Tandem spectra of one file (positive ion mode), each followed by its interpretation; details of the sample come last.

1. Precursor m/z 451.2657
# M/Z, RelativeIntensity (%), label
451.2660, 100, C23H40NaO7+ (precursor)
449.2465, 18, 
432.2688, 3, 
394.2936, 6, 
392.2678, 4, 
391.2450, 14, C21H36NaO5+ (C2H4O2 lost)
389.2255, 4, C21H34NaO5+ (C2H6O2 lost)
373.2410, 4, C23H33O4+ (H7NaO3 lost)
349.2328, 7, C19H34NaO4+
347.2180, 4, 
334.2721, 3, 
323.1805, 3, C16H28NaO5+
295.1552, 2, C16H23O5+
-> Ion C23H40NaO7+, likely [M+Na]+ of C23H40O7; structure open. (p = 0.76). Elutes at 5.1 min.

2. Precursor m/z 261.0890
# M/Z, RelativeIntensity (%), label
245.0667, 5, 
189.0723, 6, 
188.0712, 51, C11H10NO2+ (C2H3NO2 lost)
171.0647, 8, 
170.0596, 100, C11H8NO+ (C2H5NO3 lost)
160.0724, 6, 
145.0771, 12, C9H9N2+
142.0652, 36, C10H8N+
133.1009, 6, C10H13+
115.0558, 6, C9H7+
98.9752, 6, 
-> Tentatively O=C(O)C1Cc2c([nH]c3ccccc23)C(C(=O)O)N1 (C13H12N2O4, [M+H]+). (p = 0.59). Elutes at 1.8 min.
Structure candidates for C13H12N2O4 [M+H]+, most likely first: O=C(O)C1Cc2c([nH]c3ccccc23)C(C(=O)O)N1, p=59%; something else, p=41%

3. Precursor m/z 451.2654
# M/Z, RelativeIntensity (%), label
451.2660, 100, C23H40NaO7+ (precursor)
449.2520, 14, 
395.2748, 4, 
394.2945, 2, 
393.2491, 3, 
392.2486, 8, 
391.2434, 32, C21H36NaO5+ (C2H4O2 lost)
347.2110, 2, 
325.1614, 3, 
316.2569, 3, 
292.2685, 4, 
159.1199, 2, 
147.1155, 2, 
133.0997, 2, 
-> Ion C23H40NaO7+, likely [M+Na]+ of C23H40O7; structure open. (p = 0.78). Elutes at 5.1 min.

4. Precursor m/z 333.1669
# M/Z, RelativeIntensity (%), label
333.1653, 9, C15H21N6O3+ (precursor)
302.1257, 29, C14H16N5O3+ (CH5N lost)
292.1475, 9, 
291.1454, 100, C14H19N4O3+ (CH2N2 lost)
284.1134, 16, C14H14N5O2+ (CH7NO lost)
260.1150, 5, C12H14N5O2+ (C3H7NO lost)
259.1186, 58, C13H15N4O2+ (C2H6N2O lost)
257.0998, 5, 
245.0933, 28, C13H13N2O3+ (C2H8N4 lost)
230.0942, 7, C12H12N3O2+
202.0996, 5, 
164.0708, 9, C9H10NO2+
149.0598, 8, C9H9O2+
132.0437, 7, C8H6NO+
-> Ion C15H21N6O3+, likely [M+H]+ of C15H20N6O3; structure open. (p = 0.71). Elutes at 3.6 min.

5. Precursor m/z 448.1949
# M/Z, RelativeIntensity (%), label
448.1946, 54, C19H26N7O6+ (precursor)
407.1768, 5, 
406.1713, 26, C18H24N5O6+ (CH2N2 lost)
302.1264, 28, C14H16N5O3+
301.1377, 15, 
284.1165, 11, C14H14N5O2+
260.1198, 19, 
259.1176, 100, 
133.0437, 6, 
132.0461, 5, C8H6NO+
111.0567, 5, C5H7N2O+
-> Tentatively NC1=NC2NCC(CNc3ccc(C(=O)NC(CCC(=O)O)C(=O)O)cc3)NC2C(=O)N1 (C19H25N7O6, [M+H]+). Class: Carboxylic acids and derivatives. (p = 0.58). Elutes at 1.8 min.
Structure candidates for C19H25N7O6 [M+H]+, most likely first: NC1=NC2NCC(CNc3ccc(C(=O)NC(CCC(=O)O)C(=O)O)cc3)NC2C(=O)N1, p=58%; something else, p=42%

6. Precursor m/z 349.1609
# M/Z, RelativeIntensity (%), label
349.1605, 100, C19H25O6+ (precursor)
290.1435, 14, 
289.1403, 71, C17H21O4+ (C2H4O2 lost)
247.1268, 7, 
149.1302, 5, 
136.0632, 8, 
131.0848, 6, C10H11+
-> Tentatively CC(=O)OC1CCC(C)C2(C)C(OC(C)=O)c3c(C)coc3C(=O)C12 (C19H24O6, [M+H]+). (p = 0.57). Elutes at 4.9 min.
Structure candidates for C19H24O6 [M+H]+, most likely first: CC(=O)OC1CCC(C)C2(C)C(OC(C)=O)c3c(C)coc3C(=O)C12, p=57%; something else, p=43%

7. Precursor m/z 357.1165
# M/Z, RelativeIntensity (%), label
357.1166, 53, C14H22NaO9+ (precursor)
313.1214, 8, 
290.0590, 14, 
289.0533, 100, C9H14NaO9+ (C5H8 lost)
287.0377, 47, C9H12NaO9+ (C5H10 lost)
271.0447, 7, 
245.0640, 17, 
243.0499, 9, 
227.0515, 6, C8H12NaO6+
203.0505, 7, C6H12NaO6+
182.0404, 6, 
177.0559, 5, C10H9O3+
163.0411, 6, 
145.0303, 5, 
-> Ion C14H22NaO9+, likely [M+Na]+ of C14H22O9; structure open. (p = 0.85). Elutes at 3.1 min.
Structure candidates for C14H22O9 [M+Na]+, most likely first: C=CC(C)(C)OC1OC(COC(=O)CC(=O)O)C(O)C(O)C1O (in silico), p=9%; CC(C)=CCOC1OC(COC(=O)CC(=O)O)C(O)C(O)C1O (in silico), p=3%; something else, p=88%

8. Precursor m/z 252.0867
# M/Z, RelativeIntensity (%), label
206.0809, 5, C11H12NO3+ (CH2O2 lost)
188.0717, 6, C11H10NO2+ (CH2O2 + H2O lost)
146.0601, 37, C9H8NO+
128.0494, 5, C9H6N+
121.0841, 8, 
120.0810, 100, C8H10N+
118.0651, 10, C8H8N+
103.0546, 11, C8H7+
-> Tentatively n-carboxyacetyl-d-phenylalanine, O=C(O)CC(=O)NC(Cc1ccccc1)C(=O)O (C12H13NO5, [M+H]+). (p = 0.52). Elutes at 3.2 min.
Structure candidates for C12H13NO5 [M+H]+, most likely first: n-carboxyacetyl-d-phenylalanine, O=C(O)CC(=O)NC(Cc1ccccc1)C(=O)O, p=52%; something else, p=48%

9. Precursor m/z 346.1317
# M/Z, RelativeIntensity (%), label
207.1000, 17, C12H15O3+
189.0908, 18, C12H13O2+
179.1060, 12, C11H15O2+
162.0979, 9, 
161.0956, 100, C11H13O+
147.0807, 20, C10H11O+
143.0841, 13, C11H11+
135.1160, 21, C10H15+
133.1006, 44, C10H13+
125.0592, 10, C7H9O2+
122.0267, 22, C3H8NO2S+
119.0862, 13, C9H11+
107.0858, 28, C8H11+
105.0712, 12, C8H9+
-> Ion C15H24NO6S+, likely [M+H]+ of C15H23NO6S; structure open. (p = 0.76). Elutes at 3.6 min.

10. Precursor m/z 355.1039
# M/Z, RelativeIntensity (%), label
353.1718, 4, 
201.1013, 6, 
193.0508, 35, C10H9O4+
164.0456, 7, 
163.0386, 100, C9H7O3+ caffeoyl acylium
145.0286, 20, C9H5O2+
135.0442, 9, C8H7O2+
-> [M+H]+ of C16H18O9, probably Chlorogenic Acid, O=C(C=Cc1ccc(O)c(O)c1)OC1CC(O)(C(=O)O)CC(O)C1O. Class: Cinnamic acids and derivatives. (p = 0.84). Elutes at 2.2 min.
Structure candidates for C16H18O9 [M+H]+, most likely first: Chlorogenic Acid, O=C(C=Cc1ccc(O)c(O)c1)OC1CC(O)(C(=O)O)CC(O)C1O, p=84%; Cryptochlorogenic acid, O=C(C=Cc1ccc(O)c(O)c1)OC1C(O)CC(O)(C(=O)O)CC1O, p=4%; something else, p=12%

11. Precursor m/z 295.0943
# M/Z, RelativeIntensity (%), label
174.0555, 6, C10H8NO2+
148.0463, 12, 
147.0440, 100, C9H7O2+
146.0599, 27, C9H8NO+
120.0522, 4, 
119.0495, 26, C8H7O+
91.0544, 3, 
-> Ion C13H15N2O6+, likely [M+H]+ of C13H14N2O6; structure open. This scan alone may not settle the call. (p = 0.76). Elutes at 3.0 min.

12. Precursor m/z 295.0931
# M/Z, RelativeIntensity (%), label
174.0545, 23, C10H8NO2+
150.0537, 3, 
148.0472, 13, 
147.0438, 100, C9H7O2+
146.0600, 86, C9H8NO+
137.0592, 4, 
132.0448, 5, C8H6NO+
120.0455, 9, C7H6NO+
119.0503, 23, C8H7O+
91.0553, 5, C7H7+
88.0395, 6, C3H6NO2+
-> Ion C13H15N2O6+, likely [M+H]+ of C13H14N2O6; structure open. (p = 0.81). Elutes at 2.9 min.

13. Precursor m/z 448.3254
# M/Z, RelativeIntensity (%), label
393.2584, 18, 
317.2477, 35, C21H33O2+
236.1726, 15, 
235.1677, 100, C15H23O2+
235.1276, 21, 
211.1315, 21, C12H19O3+
195.1364, 83, C12H19O2+
193.1200, 20, C12H17O2+
133.1014, 14, C10H13+
131.0848, 20, C10H11+
121.1004, 12, C9H13+
121.0645, 16, C8H9O+
119.0846, 15, C9H11+
81.0334, 15, C5H5O+
-> Ion C23H46NO7+, likely [M+NH4]+ of C23H42O7; structure open. This ion alone may not settle the call. (p = 0.90). Elutes at 5.3 min.

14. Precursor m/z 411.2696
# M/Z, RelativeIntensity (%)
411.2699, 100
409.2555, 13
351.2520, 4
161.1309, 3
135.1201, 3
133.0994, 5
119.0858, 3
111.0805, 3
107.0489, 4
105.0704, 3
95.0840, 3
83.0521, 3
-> Formula candidates: C23H39O6+ 0.18. Mass differences fit C2H4O2 to 351.2520. Elutes at 5.5 min.

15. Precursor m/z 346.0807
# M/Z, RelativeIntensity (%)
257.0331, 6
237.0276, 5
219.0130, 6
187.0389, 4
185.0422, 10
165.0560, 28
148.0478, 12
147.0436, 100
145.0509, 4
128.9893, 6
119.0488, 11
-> No annotation. Elutes at 2.0 min.

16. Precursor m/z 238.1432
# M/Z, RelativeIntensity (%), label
238.1421, 11, C13H20NO3+ (precursor)
179.1258, 8, 
178.1215, 100, C11H16NO+ (C2H4O2 lost)
150.1283, 5, C10H16N+ (C3H4O3 lost)
149.0809, 6, 
148.0747, 15, C9H10NO+ (C4H10O2 lost)
137.1146, 3, 
137.0974, 5, C9H13O+
136.1119, 31, C9H14N+
121.0882, 3, 
119.0833, 5, 
109.0643, 8, C7H9O+
-> Ion C13H20NO3+, likely [M+H]+ of C13H19NO3; structure open. (p = 0.85). Elutes at 5.4 min.

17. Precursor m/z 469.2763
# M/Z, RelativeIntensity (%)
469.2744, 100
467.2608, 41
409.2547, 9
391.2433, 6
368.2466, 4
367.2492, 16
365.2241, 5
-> Formula candidates: C29H41O3S+ 0.15. Mass differences fit C2H4O2 to 409.2547. Elutes at 4.7 min.

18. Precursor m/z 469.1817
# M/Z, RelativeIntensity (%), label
325.1408, 22, 
308.1269, 10, C19H18NO3+
307.1299, 65, C15H19N2O5+
289.1185, 10, C15H17N2O4+
225.1115, 10, C12H17O4+
223.0604, 11, C11H11O5+
207.1372, 23, C13H19O2+
192.0828, 11, 
191.0810, 100, C10H11N2O2+
175.0872, 10, C10H11N2O+
149.0961, 16, C10H13O+
131.0478, 13, C9H7O+
123.0826, 11, 
95.0863, 7, C7H11+
-> Best ion formula, uncertain: C21H29N2O10+. This scan alone may not settle the call. (p = 0.77). Elutes at 3.6 min.

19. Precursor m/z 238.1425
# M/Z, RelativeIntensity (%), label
238.1427, 16, C13H20NO3+ (precursor)
179.1237, 6, 
178.1215, 100, C11H16NO+ (C2H4O2 lost)
162.0907, 5, C10H12NO+ (C3H8O2 lost)
150.1261, 10, C10H16N+ (C3H4O3 lost)
149.0793, 4, 
148.0757, 26, C9H10NO+ (C4H10O2 lost)
137.0949, 5, C9H13O+
136.1114, 25, C9H14N+
135.1057, 4, 
122.0917, 4, 
119.0859, 7, C9H11+
109.0653, 15, C7H9O+
95.0483, 5, C6H7O+
-> Ion C13H20NO3+, likely [M+H]+ of C13H19NO3; structure open. (p = 0.85). Elutes at 5.4 min.

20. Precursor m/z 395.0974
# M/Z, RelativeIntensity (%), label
393.2088, 49, 
328.2500, 7, 
314.2323, 8, 
268.2310, 5, 
259.0942, 4, C15H15O4+
213.0907, 5, C14H13O2+
189.0933, 6, 
179.0694, 5, C10H11O3+
151.0765, 12, C9H11O2+
148.0471, 14, 
147.0442, 100, C9H7O2+
133.0594, 5, 
127.0424, 9, 
119.0496, 16, C8H7O+
-> Ion C18H19O10+, likely [M+H-H2O]+ of C18H20O11; structure open. This scan alone may not settle the call. (p = 0.78). Elutes at 3.3 min.

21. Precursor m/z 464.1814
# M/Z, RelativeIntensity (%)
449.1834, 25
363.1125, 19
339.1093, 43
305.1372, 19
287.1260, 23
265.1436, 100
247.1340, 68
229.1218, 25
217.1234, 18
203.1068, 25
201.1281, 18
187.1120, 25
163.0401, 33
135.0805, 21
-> Formula candidates: C25H26N3O6+ 0.10. Elutes at 1.9 min.

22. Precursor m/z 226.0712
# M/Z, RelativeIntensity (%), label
183.0009, 4, 
181.0692, 6, 
180.0660, 100, C9H10NO3+ (CH2O2 lost)
170.9961, 3, 
162.0517, 6, 
153.0427, 39, 
136.0765, 11, C8H10NO+ (C2H2O4 lost)
136.0409, 11, C7H6NO2+ (C3H6O3 lost)
128.9866, 4, 
120.0425, 4, 
107.0486, 5, C7H7O+
106.0666, 3, 
98.9757, 4, 
-> Tentatively CC(Nc1cc(C(=O)O)ccc1O)C(=O)O or a related isomer (C10H11NO5, [M+H]+). Class: Carboxylic acids and derivatives. (p = 0.61). Elutes at 1.7 min.
Structure candidates for C10H11NO5 [M+H]+, most likely first: CC(Nc1cc(C(=O)O)ccc1O)C(=O)O, p=14%; something else, p=86%

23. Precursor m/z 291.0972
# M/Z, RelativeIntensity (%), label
245.0929, 12, C13H13N2O3+ (CH2O2 lost)
227.0813, 25, C13H11N2O2+ (CH2O2 + H2O lost)
200.0699, 11, C12H10NO2+ (C2H5NO3 lost)
188.0710, 26, C11H10NO2+
185.0710, 56, C11H9N2O+
184.0759, 15, C12H10NO+
170.0607, 43, C11H8NO+
159.0925, 100, C10H11N2+
146.0607, 24, C9H8NO+
144.0804, 11, C10H10N+
142.0650, 12, C10H8N+
132.0792, 36, C9H10N+
130.0657, 58, C9H8N+
118.0658, 11, C8H8N+
-> Tentatively Malonyltryptophan, O=C(O)CC(=O)NC(Cc1c[nH]c2ccccc12)C(=O)O (C14H14N2O5, [M+H]+). Class: Carboxylic acids and derivatives. (p = 0.66). Elutes at 3.6 min.
Structure candidates for C14H14N2O5 [M+H]+, most likely first: Malonyltryptophan, O=C(O)CC(=O)NC(Cc1c[nH]c2ccccc12)C(=O)O, p=66%; something else, p=34%

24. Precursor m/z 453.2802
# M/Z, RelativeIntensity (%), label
453.2805, 100, C23H42NaO7+ (precursor)
451.2649, 31, 
395.2730, 3, C21H40NaO5+ (C2H2O2 lost)
394.2643, 6, 
393.2578, 21, C21H38NaO5+ (C2H4O2 lost)
391.2449, 4, 
373.2330, 1, 
353.1879, 1, 
349.2349, 3, 
-> Ion C23H42NaO7+, likely [M+Na]+ of C23H42O7; structure open. (p = 0.95). Elutes at 5.3 min.

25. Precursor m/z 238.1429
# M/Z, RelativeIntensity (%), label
238.1439, 20, C13H20NO3+ (precursor)
179.1270, 15, 
178.1216, 100, C11H16NO+ (C2H4O2 lost)
150.1288, 7, C10H16N+ (C3H4O3 lost)
148.0758, 23, C9H10NO+ (C4H10O2 lost)
137.0965, 8, C9H13O+
136.1115, 34, C9H14N+
121.0884, 5, 
119.0867, 11, C9H11+
109.0658, 13, C7H9O+
-> Ion C13H20NO3+, likely [M+H]+ of C13H19NO3; structure open. (p = 0.85). Elutes at 5.5 min.

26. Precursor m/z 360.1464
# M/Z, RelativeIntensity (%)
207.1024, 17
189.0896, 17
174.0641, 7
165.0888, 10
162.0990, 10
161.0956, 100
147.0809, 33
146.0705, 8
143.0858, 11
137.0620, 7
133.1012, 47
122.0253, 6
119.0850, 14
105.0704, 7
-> Formula candidates: C11H26N3O8S+ 0.14. Elutes at 4.0 min.

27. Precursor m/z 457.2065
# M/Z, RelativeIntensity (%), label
455.2245, 14, 
415.1935, 39, C20H31O9+ (C2H2O lost)
211.1685, 10, C13H23O2+
209.1529, 17, C13H21O2+
191.1426, 40, C13H19O+
175.1474, 8, C13H19+
163.1491, 9, C12H19+
151.1098, 7, C10H15O+
150.0992, 11, 
149.0963, 100, C10H13O+
133.1007, 8, C10H13+
127.0383, 12, C6H7O3+
123.1154, 7, C9H15+
121.1006, 11, C9H13+
-> Ion C22H33O10+, likely [M+H]+ of C22H32O10; structure open. (p = 0.79). Elutes at 3.6 min.
Structure candidates for C22H32O10 [M+H]+, most likely first: CC1=CC(=O)CC(C)(C)C1=CCC(C)OC1OC(COC(=O)CC(=O)O)C(O)C(O)C1O (in silico), p=22%; something else, p=78%

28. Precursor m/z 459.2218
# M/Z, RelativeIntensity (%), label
211.1694, 58, C13H23O2+
193.1588, 80, C13H21O+
191.1428, 22, C13H19O+
175.1478, 57, C13H19+
151.1469, 28, C11H19+
149.1323, 22, C11H17+
137.0957, 58, C9H13O+
136.1210, 12, 
135.1161, 100, C10H15+
133.1014, 60, C10H13+
121.0996, 12, C9H13+
119.0857, 14, C9H11+
109.1010, 63, C8H13+
107.0857, 13, C8H11+
-> Tentatively CC1=CC(=O)CC(C)(C)C1CCC(C)OC1OC(COC(=O)CC(=O)O)C(O)C(O)C1O or a related isomer (C22H34O10, [M+H]+). Class: Fatty Acyls. (p = 0.67). Elutes at 4.3 min.
Structure candidates for C22H34O10 [M+H]+, most likely first: CC1=CC(=O)CC(C)(C)C1CCC(C)OC1OC(COC(=O)CC(=O)O)C(O)C(O)C1O, p=67%; something else, p=33%

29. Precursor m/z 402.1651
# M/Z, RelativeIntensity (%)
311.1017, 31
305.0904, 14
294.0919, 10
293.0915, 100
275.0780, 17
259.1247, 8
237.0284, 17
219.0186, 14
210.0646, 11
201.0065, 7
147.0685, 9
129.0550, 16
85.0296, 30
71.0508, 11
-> Formula candidates: C20H24N3O6+ 0.41. Mass differences fit C3H9NO2 to 311.1017. By mass alone: 85.0296 C4H5O2+, 71.0508 C4H7O+. Elutes at 2.6 min.

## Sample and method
Source given for the study: food metagenome
Mass spectrometer: maXis
Material: avocado
Method: dilution 1x
Project: GFOP - subsets - Qemistree
Accession: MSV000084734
